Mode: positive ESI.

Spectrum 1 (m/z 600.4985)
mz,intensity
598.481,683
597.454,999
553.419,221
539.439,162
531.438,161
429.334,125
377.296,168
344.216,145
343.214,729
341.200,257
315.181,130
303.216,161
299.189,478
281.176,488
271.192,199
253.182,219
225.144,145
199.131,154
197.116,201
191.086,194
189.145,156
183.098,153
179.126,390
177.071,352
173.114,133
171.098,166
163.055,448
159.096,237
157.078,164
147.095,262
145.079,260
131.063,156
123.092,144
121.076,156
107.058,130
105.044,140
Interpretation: Small ions: 163.055 C13H7+, 123.092 C7H11N2+, 105.044 C6H5N2+. tR 10.5 min.

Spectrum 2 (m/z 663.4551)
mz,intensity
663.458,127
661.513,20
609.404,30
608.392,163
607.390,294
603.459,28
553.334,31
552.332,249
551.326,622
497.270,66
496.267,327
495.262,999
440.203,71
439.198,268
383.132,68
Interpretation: The ion is C42H64O4P+. A better scan would help confirm this. tR 11.0 min.

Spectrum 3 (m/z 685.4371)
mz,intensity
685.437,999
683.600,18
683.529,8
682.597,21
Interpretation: The ion is C42H63NaO4P+. This ion alone may not settle the call. tR 11.0 min.

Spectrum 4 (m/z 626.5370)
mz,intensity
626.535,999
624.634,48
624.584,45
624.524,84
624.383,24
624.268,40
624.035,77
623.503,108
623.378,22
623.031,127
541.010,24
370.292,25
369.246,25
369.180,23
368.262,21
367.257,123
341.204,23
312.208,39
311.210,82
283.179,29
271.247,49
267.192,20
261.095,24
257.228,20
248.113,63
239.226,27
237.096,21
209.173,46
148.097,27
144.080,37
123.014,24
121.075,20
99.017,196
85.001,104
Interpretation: Small ions: 148.097 C6H14NO3+, 144.080 C10H10N+. tR 11.4 min.

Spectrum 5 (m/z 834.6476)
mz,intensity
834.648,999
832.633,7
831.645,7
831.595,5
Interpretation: Tentative composition C47H89NNaO9+. This ion alone may not settle the call. tR 11.2 min.

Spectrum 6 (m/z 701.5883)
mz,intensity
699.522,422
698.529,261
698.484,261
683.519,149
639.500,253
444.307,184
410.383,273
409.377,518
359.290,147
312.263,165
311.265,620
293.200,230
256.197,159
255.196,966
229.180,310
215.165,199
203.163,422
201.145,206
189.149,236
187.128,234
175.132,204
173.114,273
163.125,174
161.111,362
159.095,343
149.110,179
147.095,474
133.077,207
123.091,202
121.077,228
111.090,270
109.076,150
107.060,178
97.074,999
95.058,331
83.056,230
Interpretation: Small ions: 123.091 C7H11N2+, 109.076 C6H9N2+, 107.060 C6H7N2+. tR 10.5 min.

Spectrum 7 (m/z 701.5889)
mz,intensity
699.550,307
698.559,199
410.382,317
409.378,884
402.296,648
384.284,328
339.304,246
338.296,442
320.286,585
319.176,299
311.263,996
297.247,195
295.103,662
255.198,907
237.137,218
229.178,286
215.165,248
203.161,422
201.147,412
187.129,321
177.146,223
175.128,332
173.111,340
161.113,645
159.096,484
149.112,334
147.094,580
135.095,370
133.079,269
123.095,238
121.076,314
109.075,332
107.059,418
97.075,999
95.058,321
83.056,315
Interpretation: No confident match or formula. tR 10.6 min.

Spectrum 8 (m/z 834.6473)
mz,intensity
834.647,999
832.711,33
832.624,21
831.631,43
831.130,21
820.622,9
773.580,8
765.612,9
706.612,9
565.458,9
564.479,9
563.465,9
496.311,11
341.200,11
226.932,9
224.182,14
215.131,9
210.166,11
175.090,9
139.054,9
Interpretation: Tentative composition C47H89NNaO9+. This ion alone may not settle the call. tR 11.2 min.

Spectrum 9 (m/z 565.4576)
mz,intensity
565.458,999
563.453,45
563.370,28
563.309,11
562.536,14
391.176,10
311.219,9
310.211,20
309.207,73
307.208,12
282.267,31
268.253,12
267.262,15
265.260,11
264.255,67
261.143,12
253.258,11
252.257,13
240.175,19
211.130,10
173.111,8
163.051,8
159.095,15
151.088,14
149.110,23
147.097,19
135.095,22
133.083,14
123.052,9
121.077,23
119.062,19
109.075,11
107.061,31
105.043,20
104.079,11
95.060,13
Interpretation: Small ions: 109.075 C6H9N2+, 107.061 C6H7N2+, 95.060 C5H7N2+. tR 11.2 min.

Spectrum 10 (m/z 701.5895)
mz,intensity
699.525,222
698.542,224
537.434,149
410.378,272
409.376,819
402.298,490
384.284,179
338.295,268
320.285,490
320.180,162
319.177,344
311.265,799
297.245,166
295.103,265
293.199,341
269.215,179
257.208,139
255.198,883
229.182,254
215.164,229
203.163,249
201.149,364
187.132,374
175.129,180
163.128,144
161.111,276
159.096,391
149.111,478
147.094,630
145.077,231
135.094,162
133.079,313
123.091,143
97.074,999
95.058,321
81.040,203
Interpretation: Small ions: 123.091 C7H11N2+. tR 10.6 min.

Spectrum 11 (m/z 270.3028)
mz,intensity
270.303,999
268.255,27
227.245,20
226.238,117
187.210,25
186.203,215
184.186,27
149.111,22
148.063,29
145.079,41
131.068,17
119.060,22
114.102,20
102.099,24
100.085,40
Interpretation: Not annotated. tR 11.2 min.

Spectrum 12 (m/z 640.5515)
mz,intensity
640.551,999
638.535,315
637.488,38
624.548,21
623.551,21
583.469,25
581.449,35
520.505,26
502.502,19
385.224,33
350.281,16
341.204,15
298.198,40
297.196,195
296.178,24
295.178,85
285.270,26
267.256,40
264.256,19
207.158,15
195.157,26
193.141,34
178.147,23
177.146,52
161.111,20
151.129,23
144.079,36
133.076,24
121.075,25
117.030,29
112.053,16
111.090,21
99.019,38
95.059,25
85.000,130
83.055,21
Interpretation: Small ions: 99.019 C3H3N2O2+. tR 10.7 min.

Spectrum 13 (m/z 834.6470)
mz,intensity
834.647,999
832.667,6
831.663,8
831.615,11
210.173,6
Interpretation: Tentative composition C47H89NNaO9+. This ion alone may not settle the call. tR 11.2 min.

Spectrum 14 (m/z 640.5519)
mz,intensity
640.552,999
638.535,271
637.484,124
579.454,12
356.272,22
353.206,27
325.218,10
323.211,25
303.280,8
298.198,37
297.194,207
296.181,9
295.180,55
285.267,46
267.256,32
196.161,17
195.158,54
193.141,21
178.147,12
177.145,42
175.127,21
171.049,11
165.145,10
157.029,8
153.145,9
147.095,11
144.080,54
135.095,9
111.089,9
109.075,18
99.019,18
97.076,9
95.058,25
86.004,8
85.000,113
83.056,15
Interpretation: Small ions: 144.080 C10H10N+, 99.019 C3H3N2O2+. tR 10.8 min.

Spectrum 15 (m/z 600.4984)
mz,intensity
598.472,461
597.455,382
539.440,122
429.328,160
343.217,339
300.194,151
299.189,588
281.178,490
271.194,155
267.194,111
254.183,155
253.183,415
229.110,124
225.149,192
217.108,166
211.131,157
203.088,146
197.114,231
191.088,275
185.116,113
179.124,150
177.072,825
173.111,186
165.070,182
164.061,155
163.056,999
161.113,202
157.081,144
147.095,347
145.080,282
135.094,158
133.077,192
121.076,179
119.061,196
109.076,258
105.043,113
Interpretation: Small ions: 165.070 C13H9+, 119.061 C7H7N2+, 109.076 C6H9N2+. tR 10.5 min.

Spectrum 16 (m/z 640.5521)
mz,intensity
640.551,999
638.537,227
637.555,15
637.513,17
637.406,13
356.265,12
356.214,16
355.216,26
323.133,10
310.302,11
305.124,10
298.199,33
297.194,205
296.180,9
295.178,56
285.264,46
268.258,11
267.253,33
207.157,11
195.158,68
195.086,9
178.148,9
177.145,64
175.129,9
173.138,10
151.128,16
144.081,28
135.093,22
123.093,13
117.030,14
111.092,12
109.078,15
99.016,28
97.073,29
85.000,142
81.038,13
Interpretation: Small ions: 144.081 C10H10N+, 111.092 C6H11N2+. tR 11.4 min.

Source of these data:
Source: Sarcophyton glaucum
Acquired on: maXis
Run details: method: C18 reverse phase, ESI positive, maXis; material: soft coral crude extract; strain: S. glaucum clade D; latitude and longitude as deposited: 7.21 N, 134.38 E; setting: Neco Channel; extract: dichloromethane-methanol (1:1)
Project: Sarcophyton coral samples from Palau
Tags: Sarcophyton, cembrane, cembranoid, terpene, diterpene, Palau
